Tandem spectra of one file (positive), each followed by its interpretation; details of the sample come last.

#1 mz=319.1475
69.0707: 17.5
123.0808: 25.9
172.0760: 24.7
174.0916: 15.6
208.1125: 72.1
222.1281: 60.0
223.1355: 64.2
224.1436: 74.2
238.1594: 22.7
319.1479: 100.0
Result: Low-mass fragments fit 123.0808 C8H11O+, 69.0707 C5H9+. Formula: undetermined. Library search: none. It comes off at 24.0 min.

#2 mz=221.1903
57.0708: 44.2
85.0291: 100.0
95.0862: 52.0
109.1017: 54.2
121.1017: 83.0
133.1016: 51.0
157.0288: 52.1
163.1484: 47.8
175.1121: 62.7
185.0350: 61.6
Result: Ion C15H25O+, likely [M+H]+ of C15H24O; structure open. It comes off at 23.9 min.
Peak formulas, by exact mass: 57.0708 = C4H9+ loss of C11H16O; 95.0862 = C7H11+ loss of C8H14O; 109.1017 = C8H13+ loss of C7H12O; 121.1017 = C9H13+ loss of C6H12O; 133.1016 = C10H13+ loss of C5H12O; 163.1484 = C12H19+ loss of C3H6O
Candidates for C15H24O [M+H]+, with the chance of each: b-Caryophyllene oxide, C=C1CCC2OC2(C)CCC2C1CC2(C)C, p=13%; not listed, p=87%

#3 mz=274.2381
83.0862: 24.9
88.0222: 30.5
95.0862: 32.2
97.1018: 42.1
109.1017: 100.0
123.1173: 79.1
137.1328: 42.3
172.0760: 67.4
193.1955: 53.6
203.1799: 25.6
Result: Ion C15H32NO3+, likely [M+NH4]+ of C15H28O3; structure open. It comes off at 23.9 min.
Peak formulas, by exact mass: 83.0862 = C6H11+ loss of C9H21NO3; 95.0862 = C7H11+ loss of C8H21NO3; 97.1018 = C7H13+ loss of C8H19NO3; 109.1017 = C8H13+ loss of C7H19NO3; 123.1173 = C9H15+ loss of C6H17NO3; 137.1328 = C10H17+ loss of C5H15NO3; 193.1955 = C14H25+ loss of CH7NO3; 203.1799 = C15H23+ loss of H9NO3

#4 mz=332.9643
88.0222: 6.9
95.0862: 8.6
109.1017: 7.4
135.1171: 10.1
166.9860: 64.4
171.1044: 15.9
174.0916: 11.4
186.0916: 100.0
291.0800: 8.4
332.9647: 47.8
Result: The ion at 166.9860 would be the monomer if this is a proton-bound dimer. Low-mass fragments fit 109.1017 C8H13+, 95.0862 C7H11+. Formula: undetermined. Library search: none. It comes off at 24.0 min.

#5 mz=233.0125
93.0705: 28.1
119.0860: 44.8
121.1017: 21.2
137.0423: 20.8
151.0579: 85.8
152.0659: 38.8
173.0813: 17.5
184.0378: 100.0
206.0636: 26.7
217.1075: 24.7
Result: Low-mass fragments fit 93.0705 C7H9+. Formula: undetermined. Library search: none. It comes off at 24.0 min.

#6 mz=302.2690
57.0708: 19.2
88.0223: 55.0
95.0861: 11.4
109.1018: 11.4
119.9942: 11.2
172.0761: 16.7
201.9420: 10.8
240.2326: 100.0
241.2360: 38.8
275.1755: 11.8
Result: Tentative composition C17H36NO3+. It comes off at 24.0 min.
Peak formulas, by exact mass: 57.0708 = C4H9+; 95.0861 = C7H11+; 109.1018 = C8H13+ loss of C9H23NO3; 240.2326 = C15H30NO+ loss of C2H6O2

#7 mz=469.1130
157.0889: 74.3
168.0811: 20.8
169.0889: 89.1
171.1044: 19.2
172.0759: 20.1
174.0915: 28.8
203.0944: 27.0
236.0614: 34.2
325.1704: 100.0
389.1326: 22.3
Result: Formula: undetermined. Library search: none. It comes off at 23.9 min.

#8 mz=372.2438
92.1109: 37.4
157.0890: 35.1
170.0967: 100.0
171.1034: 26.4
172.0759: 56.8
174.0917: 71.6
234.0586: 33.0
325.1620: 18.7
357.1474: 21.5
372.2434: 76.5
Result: Tentative composition C25H30N3+. It comes off at 24.0 min.

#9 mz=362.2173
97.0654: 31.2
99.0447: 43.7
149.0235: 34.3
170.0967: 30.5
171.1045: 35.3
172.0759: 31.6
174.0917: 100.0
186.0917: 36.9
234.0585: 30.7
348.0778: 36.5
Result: Low-mass fragments fit 99.0447 C5H7O2+, 97.0654 C6H9O+. Ranked ion formulas (unconfirmed): C17H32NO7+ 0.48. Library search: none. It comes off at 24.0 min.

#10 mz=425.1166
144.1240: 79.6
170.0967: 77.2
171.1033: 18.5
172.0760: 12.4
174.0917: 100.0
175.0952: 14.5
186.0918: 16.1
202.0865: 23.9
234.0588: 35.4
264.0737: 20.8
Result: Formula: undetermined. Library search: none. It comes off at 24.0 min.

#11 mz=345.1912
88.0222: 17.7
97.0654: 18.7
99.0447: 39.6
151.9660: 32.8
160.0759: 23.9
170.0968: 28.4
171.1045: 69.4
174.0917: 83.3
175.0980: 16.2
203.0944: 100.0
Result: Low-mass fragments fit 99.0447 C5H7O2+, 97.0654 C6H9O+. Formula: undetermined. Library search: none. It comes off at 24.0 min.

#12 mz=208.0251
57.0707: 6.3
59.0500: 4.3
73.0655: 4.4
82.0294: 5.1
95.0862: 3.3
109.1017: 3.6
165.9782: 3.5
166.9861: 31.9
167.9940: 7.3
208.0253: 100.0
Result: Tentative composition C10H10NS2+. It comes off at 24.0 min.
Peak formulas, by exact mass: 165.9782 = C7H4NS2+ loss of C3H6; 166.9861 = C7H5NS2+•; 167.9940 = C7H6NS2+ loss of C3H4; 208.0253 = C10H10NS2+ precursor
Candidates for C10H9NS2 [M+H]+, with the chance of each: 3-prop-2-enyl-1,3-benzothiazole-2-thione, C=CCn1c(=S)sc2ccccc21, p=10%; 6-cyclopropylthieno[2,3-c]pyridine-7-thione, S=c1c2sccc2ccn1C1CC1, p=9%; 2-prop-2-enylsulfanyl-1,3-benzothiazole, C=CCSc1nc2ccccc2s1, p=5%; not listed, p=76%

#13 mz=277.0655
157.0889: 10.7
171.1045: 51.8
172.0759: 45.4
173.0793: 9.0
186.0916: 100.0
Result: Ranked ion formulas (unconfirmed): C13H13N2O3S+ 0.30. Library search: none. It comes off at 23.9 min.

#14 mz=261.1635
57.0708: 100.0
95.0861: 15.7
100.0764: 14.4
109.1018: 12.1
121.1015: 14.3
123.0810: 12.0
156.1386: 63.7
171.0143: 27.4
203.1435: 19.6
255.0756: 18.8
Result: Low-mass fragments fit 121.1015 C9H13+, 109.1018 C8H13+, 100.0764 C5H10NO+, 95.0861 C7H11+, 57.0708 C4H9+. Ranked ion formulas (unconfirmed): C12H25N2O2S+ 0.19. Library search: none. It comes off at 24.0 min.

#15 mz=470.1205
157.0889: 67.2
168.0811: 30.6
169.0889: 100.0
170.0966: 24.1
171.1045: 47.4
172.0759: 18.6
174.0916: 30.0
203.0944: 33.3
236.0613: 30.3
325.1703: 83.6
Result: Likely calcium adduct ion: CaC18H26N2O10+. It comes off at 23.9 min.

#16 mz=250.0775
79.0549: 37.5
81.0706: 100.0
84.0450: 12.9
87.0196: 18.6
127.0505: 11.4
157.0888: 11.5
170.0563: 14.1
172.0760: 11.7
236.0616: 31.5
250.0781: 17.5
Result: Formula: undetermined. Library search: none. It comes off at 23.9 min.

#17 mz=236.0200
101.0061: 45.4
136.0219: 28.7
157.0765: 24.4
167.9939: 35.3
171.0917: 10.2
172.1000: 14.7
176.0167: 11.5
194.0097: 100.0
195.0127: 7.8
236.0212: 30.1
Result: Tentative composition C11H10NOS2+. This ion alone may not settle the call. It comes off at 24.0 min.
Peak formulas, by exact mass: 101.0061 = C4H5OS+ loss of C7H5NS; 136.0219 = C7H6NS+ loss of C4H4OS; 167.9939 = C7H6NS2+ loss of C4H4O; 176.0167 = C9H6NOS+ loss of C2H4S; 194.0097 = C9H8NS2+ loss of C2H2O; 236.0212 = C11H10NOS2+ precursor

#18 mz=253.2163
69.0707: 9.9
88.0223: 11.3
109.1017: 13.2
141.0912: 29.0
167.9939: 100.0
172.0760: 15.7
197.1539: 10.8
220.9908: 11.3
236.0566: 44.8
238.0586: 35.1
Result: Ion C16H29O2+, likely [M+H]+ of C16H28O2; structure open. Much of the strong signal is not assigned to this ion. It comes off at 23.9 min.

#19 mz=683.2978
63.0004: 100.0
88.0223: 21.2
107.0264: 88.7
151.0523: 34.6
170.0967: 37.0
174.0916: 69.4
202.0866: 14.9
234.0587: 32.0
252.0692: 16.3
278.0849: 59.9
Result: Formula: undetermined. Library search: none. It comes off at 24.0 min.

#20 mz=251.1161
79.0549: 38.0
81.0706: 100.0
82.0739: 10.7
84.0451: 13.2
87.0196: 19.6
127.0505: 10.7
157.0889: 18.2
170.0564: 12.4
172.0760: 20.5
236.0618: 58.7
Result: Low-mass fragments fit 170.0564 C6H8N3O3+, 127.0505 C5H7N2O2+, 84.0451 C4H6NO+, 81.0706 C6H9+, 79.0549 C6H7+. Formula: undetermined. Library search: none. It comes off at 23.9 min.

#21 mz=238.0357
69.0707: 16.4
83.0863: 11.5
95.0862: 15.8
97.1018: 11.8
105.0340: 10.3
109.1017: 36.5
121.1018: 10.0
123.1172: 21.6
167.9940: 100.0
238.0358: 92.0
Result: Formula: undetermined. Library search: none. It comes off at 23.9 min.

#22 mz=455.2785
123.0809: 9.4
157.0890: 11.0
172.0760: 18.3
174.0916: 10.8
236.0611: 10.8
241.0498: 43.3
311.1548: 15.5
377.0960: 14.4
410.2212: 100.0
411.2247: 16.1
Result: Losses from the precursor: C2H7N to 410.2212. Low-mass fragments fit 123.0809 C8H11O+. Formula: undetermined. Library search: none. It comes off at 24.0 min.

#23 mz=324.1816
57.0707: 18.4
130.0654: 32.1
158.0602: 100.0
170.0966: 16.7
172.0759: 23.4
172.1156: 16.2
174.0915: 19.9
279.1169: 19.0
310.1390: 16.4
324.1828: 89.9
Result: Ranked ion formulas (unconfirmed): C17H26NO5+ 0.61. Under C17H26NO5+: peaks explained: 172.0759 C11H10NO+, 158.0602 C10H8NO+, 130.0654 C9H8N+, 57.0707 C4H9+. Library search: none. It comes off at 24.0 min.

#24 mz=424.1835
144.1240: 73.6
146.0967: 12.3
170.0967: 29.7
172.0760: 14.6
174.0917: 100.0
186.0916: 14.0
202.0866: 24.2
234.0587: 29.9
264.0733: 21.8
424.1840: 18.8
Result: Low-mass fragments fit 146.0967 C10H12N+. Formula: undetermined. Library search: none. It comes off at 24.0 min.

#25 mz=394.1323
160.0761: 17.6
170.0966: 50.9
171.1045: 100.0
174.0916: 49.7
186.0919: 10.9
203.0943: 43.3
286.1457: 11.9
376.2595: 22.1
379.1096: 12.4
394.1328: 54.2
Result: Formula: undetermined. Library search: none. It comes off at 24.0 min.

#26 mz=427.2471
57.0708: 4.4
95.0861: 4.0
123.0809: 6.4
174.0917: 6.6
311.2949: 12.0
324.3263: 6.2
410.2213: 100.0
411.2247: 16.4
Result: Losses from the precursor: NH3 to 410.2213. Low-mass fragments fit 123.0809 C8H11O+. Ranked ion formulas (unconfirmed): C22H39N2O2S2+ 0.21. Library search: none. It comes off at 23.9 min.

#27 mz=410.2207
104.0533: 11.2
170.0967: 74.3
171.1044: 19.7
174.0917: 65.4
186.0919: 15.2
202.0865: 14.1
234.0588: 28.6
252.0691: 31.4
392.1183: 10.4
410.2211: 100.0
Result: Formula: undetermined. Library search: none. It comes off at 23.9 min.

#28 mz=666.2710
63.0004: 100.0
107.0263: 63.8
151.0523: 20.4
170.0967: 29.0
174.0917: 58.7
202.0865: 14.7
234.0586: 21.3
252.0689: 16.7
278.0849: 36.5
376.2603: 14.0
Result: Formula: undetermined. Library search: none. It comes off at 24.0 min.

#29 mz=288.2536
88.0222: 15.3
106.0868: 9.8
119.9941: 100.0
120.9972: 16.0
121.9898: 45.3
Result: Tentative composition C16H34NO3+. Much of the strong signal is not assigned to this ion. It comes off at 23.9 min.

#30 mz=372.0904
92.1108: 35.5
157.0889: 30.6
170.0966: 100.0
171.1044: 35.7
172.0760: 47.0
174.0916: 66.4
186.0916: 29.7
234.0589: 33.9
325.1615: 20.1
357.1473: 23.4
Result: Ion C19H18NO5S+, likely [M+H]+ of C19H17NO5S; structure open. It comes off at 24.0 min.
Peak formulas, by exact mass: 157.0889 = C11H11N+•; 172.0760 = C11H10NO+; 186.0916 = C12H12NO+ loss of C7H6O4S; 234.0589 = C12H12NO2S+ loss of C7H6O3

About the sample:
Source given for the study: environmental samples
This injection: method: amino acid targeted analysis; material: fracking fluid
Data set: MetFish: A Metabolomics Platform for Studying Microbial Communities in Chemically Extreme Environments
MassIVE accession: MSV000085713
